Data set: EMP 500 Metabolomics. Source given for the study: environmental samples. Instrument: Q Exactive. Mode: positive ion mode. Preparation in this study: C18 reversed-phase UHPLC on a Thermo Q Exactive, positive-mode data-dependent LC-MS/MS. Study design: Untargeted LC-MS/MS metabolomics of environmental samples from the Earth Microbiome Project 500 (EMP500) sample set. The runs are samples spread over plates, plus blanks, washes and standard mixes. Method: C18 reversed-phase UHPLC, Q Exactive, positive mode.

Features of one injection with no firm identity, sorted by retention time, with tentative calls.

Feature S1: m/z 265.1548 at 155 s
69.0339;0.068 "C4H5O+"
86.0602;0.213 "C4H8NO+"
101.0598;0.062 "C5H9O2+"
105.0700;0.543 "C8H9+"
112.0393;0.067 "C5H6NO2+"
122.0966;0.533 "C8H12N+"
130.0501;0.471 "C5H8NO3+"
144.0658;0.283 "C6H10NO3+"
189.1386;0.089 "C12H17N2+ loss of C2H4O3"
190.1229;1.000 "C12H16NO+ loss of C2H5NO2"
191.1261;0.071
233.1288;0.963 "C13H17N2O2+ loss of CH4O"
234.1323;0.070
265.1580;0.151 "C14H21N2O3+ precursor"
-> [M+H]+ of C14H20N2O3; best candidate, uncertain: methyl N-[4-oxo-4-(2-phenylethylamino)butyl]carbamate, COC(=O)NCCCC(=O)NCCc1ccccc1. Class: Carboxylic acids and derivatives.
Candidates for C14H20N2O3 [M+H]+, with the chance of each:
  methyl N-[4-oxo-4-(2-phenylethylamino)butyl]carbamate, COC(=O)NCCCC(=O)NCCc1ccccc1 (67%)
  none of these (33%)

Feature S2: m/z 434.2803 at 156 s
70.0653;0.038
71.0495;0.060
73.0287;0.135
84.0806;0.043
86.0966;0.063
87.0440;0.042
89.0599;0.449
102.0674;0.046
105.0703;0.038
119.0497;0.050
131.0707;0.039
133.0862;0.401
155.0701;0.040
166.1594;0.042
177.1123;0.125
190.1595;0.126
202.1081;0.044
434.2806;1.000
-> By mass alone: 166.1594 C11H20N+, 105.0703 C8H9+, 89.0599 C4H9O2+, 87.0440 C4H7O2+, 86.0966 C5H12N+, 84.0806 C5H10N+, 73.0287 C3H5O2+, 71.0495 C4H7O+, 70.0653 C4H8N+. No formula scored well. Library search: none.

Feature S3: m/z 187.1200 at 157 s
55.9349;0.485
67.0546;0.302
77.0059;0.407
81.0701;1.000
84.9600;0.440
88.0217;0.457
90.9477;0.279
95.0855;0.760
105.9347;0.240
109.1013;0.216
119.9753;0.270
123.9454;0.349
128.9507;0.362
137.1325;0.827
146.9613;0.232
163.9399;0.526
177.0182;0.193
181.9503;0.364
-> By mass alone: 109.1013 C8H13+, 95.0855 C7H11+, 81.0701 C6H9+, 67.0546 C5H7+. No formula scored well. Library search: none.
